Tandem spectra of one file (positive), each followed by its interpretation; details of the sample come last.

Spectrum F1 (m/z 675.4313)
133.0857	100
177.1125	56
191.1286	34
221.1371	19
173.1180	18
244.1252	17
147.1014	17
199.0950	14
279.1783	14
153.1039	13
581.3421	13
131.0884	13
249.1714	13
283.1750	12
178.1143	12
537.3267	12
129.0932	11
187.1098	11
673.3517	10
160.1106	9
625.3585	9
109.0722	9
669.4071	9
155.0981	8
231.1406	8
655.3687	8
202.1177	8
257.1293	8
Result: Tentative composition C35H63O12+. Confidence 0.69. RT 431 s.

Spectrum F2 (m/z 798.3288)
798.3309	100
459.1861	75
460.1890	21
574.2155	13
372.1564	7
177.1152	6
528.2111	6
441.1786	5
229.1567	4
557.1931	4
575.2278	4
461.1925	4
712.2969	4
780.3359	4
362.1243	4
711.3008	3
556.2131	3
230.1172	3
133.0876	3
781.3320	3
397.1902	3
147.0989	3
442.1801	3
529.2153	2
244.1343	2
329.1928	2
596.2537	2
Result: Likely formula C35H49N7O13 ([M+Na]+, ion C35H49N7NaO13+). Another ion of the same compound would help confirm this. Confidence 0.80. RT 428 s.

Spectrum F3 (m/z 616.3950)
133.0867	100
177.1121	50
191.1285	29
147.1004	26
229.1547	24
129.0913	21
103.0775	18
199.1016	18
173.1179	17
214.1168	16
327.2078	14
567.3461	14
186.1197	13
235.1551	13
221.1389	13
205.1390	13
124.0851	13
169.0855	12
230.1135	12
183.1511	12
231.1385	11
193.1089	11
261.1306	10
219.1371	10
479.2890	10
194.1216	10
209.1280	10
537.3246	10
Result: Low-mass fragments fit 173.1179 C9H17O3+, 129.0913 C7H13O2+. Formula: undetermined. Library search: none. RT 435 s.

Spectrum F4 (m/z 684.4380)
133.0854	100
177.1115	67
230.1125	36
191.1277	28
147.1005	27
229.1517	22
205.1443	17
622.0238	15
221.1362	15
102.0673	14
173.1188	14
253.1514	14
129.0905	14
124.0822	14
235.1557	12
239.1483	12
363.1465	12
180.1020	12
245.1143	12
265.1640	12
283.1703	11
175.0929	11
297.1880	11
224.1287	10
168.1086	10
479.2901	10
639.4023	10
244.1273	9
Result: Formula: undetermined. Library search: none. RT 431 s.

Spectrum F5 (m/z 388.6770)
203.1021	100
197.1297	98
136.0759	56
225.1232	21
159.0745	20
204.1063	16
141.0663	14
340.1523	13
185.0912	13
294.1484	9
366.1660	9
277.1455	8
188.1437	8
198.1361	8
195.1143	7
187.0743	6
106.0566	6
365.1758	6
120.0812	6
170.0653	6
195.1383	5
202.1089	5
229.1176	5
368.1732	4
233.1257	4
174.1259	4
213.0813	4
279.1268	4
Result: Low-mass fragments fit 136.0759 C8H10NO+, 120.0812 C8H10N+. Formula: undetermined. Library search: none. RT 428 s.

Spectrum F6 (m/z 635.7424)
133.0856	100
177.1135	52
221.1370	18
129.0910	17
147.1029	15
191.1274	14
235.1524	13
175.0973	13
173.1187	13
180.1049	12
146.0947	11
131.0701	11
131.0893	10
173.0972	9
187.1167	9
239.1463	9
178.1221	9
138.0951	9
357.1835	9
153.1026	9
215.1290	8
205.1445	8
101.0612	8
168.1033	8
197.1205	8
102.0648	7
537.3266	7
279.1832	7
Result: Low-mass fragments fit 153.1026 C8H13N2O+, 133.0856 C6H13O3+, 131.0701 C6H11O3+, 129.0910 C7H13O2+. Formula: undetermined. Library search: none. RT 423 s.

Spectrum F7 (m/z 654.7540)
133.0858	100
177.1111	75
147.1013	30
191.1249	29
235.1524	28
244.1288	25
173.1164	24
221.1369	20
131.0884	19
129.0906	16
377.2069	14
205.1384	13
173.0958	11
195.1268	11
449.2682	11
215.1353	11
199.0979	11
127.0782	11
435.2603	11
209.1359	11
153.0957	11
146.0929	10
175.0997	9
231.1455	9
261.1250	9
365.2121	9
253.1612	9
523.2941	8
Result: Low-mass fragments fit 147.1013 C7H15O3+, 133.0858 C6H13O3+. Formula: undetermined. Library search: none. RT 433 s.

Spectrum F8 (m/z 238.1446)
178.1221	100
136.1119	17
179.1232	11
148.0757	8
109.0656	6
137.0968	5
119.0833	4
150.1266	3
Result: Likely formula C13H19NO3 ([M+H]+, ion C13H20NO3+). A better scan would help confirm this. Confidence 0.78. RT 434 s.

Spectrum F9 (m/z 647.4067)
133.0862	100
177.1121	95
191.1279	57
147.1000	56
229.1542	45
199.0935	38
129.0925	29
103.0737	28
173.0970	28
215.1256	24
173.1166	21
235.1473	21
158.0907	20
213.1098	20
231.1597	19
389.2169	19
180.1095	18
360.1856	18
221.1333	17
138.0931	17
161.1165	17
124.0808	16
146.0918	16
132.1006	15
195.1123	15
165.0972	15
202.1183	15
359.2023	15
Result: Low-mass fragments fit 146.0918 C5H12N3O2+, 133.0862 C6H13O3+. Formula: undetermined. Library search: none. RT 432 s.

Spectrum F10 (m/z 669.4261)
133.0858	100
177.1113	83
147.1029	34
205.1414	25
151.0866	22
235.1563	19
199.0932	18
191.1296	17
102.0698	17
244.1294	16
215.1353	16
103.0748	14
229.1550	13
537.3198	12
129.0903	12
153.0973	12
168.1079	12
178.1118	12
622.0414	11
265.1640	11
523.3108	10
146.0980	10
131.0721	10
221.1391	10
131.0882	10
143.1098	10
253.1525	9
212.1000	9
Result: Low-mass fragments fit 151.0866 C8H11N2O+, 133.0858 C6H13O3+. Formula: undetermined. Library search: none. RT 433 s.

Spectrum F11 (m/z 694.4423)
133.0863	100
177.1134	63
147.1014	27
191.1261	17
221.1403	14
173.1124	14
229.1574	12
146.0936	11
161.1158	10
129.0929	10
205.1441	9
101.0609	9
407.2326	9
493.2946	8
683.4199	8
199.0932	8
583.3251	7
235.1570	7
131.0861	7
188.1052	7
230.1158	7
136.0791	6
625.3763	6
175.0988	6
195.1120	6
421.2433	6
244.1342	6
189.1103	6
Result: Low-mass fragments fit 147.1014 C7H15O3+, 133.0863 C6H13O3+, 131.0861 C10H11+. Formula: undetermined. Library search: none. RT 422 s.

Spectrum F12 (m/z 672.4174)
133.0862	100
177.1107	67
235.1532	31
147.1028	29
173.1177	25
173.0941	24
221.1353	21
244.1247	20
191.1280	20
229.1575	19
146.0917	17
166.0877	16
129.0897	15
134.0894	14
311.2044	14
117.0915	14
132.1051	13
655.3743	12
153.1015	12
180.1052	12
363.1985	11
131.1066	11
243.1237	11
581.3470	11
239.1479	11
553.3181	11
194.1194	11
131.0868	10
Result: Low-mass fragments fit 173.1177 C9H17O3+, 146.0917 C5H12N3O2+, 133.0862 C6H13O3+, 131.1066 C7H15O2+, 117.0915 C6H13O2+. Formula: undetermined. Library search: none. RT 423 s.

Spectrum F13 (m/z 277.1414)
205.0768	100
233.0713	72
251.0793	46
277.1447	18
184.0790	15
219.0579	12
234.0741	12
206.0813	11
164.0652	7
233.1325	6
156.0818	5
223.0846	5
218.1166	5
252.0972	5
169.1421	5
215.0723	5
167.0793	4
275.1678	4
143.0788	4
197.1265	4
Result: Composition C14H22NaO4+; not identified further. Another ion of the same compound would help confirm this. Some main peaks are unassigned, so the spectrum may be mixed. RT 429 s.

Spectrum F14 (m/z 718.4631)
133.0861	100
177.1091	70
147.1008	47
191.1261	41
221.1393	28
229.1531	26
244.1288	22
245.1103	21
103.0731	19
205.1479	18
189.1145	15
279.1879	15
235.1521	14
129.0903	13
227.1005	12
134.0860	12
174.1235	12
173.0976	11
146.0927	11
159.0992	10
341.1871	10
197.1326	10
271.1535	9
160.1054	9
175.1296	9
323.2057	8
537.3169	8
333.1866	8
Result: Low-mass fragments fit 174.1235 C7H16N3O2+, 133.0861 C6H13O3+. Formula: undetermined. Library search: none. RT 438 s.

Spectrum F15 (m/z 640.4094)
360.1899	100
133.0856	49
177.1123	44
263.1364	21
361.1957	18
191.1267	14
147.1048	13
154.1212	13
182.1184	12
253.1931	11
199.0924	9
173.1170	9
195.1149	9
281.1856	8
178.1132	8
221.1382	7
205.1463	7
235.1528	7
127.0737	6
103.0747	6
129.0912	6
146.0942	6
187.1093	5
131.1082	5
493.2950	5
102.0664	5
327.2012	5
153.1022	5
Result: Low-mass fragments fit 173.1170 C9H17O3+, 133.0856 C6H13O3+, 129.0912 C7H13O2+. Formula: undetermined. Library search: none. RT 433 s.

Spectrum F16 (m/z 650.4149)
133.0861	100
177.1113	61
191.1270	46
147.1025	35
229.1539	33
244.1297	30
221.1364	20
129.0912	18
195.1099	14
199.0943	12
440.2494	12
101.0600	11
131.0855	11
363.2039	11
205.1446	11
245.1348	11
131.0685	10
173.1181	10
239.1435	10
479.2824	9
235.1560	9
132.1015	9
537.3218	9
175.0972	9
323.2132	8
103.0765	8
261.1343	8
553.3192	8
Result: Low-mass fragments fit 133.0861 C6H13O3+, 131.0855 C10H11+, 129.0912 C7H13O2+, 101.0600 C5H9O2+. Formula: undetermined. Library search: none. RT 423 s.

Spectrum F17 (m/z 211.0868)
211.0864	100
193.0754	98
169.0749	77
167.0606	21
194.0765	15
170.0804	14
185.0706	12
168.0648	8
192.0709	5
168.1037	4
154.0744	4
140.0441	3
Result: Neutral losses: H2O to 193.0754. Tentative composition C13H11N2O+. This spectrum alone may not be enough to confirm it. Confidence 0.58. RT 437 s.
Ranked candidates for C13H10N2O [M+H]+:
  0.51 1-acetyl beta carboline, CC(=O)c1nccc2c1[nH]c1ccccc12
  0.49 none of these

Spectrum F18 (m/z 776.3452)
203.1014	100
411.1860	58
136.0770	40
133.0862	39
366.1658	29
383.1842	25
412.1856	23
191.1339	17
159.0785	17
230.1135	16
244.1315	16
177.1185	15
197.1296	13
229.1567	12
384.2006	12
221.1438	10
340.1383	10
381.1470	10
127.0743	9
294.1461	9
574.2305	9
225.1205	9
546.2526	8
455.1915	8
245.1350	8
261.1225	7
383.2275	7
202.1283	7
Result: Likely formula C35H49N7O13 ([M+H]+, ion C35H50N7O13+). Class: Polypeptides. A better scan would help confirm this. Confidence 0.82. RT 441 s.
Ranked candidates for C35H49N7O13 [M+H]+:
  0.12 CC(C)CC(NC(=O)C1CCC(=O)N1)C(=O)NC(CC(=O)O)C(=O)NC(C)C(=O)NC(Cc1ccc(O)cc1)C(=O)N1CCCC1C(=O)NC(CO)C(=O)O (in silico)
  0.88 none of these

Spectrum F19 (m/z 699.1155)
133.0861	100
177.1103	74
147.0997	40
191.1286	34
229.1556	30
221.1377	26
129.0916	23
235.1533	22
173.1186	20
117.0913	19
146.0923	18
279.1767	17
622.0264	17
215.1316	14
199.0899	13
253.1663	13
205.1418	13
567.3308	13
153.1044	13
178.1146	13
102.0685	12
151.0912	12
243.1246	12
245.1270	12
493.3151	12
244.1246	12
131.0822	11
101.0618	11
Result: Low-mass fragments fit 146.0923 C5H12N3O2+, 133.0861 C6H13O3+, 129.0916 C7H13O2+, 117.0913 C6H13O2+. Formula: undetermined. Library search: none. RT 430 s.

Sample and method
Source: Cutibacterium acnes
Mass spectrometer: maXis
Preparation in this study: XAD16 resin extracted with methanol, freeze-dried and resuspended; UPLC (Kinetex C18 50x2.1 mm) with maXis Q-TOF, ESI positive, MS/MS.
This injection: strain: KPA171202; method: C18 reversed phase, maXis Q-TOF, ESI positive; extract: methanol-water (4:1); treatment: monoculture; material: culture XAD16 extract; setting: anaerobic; medium: BHI with XAD16
Project: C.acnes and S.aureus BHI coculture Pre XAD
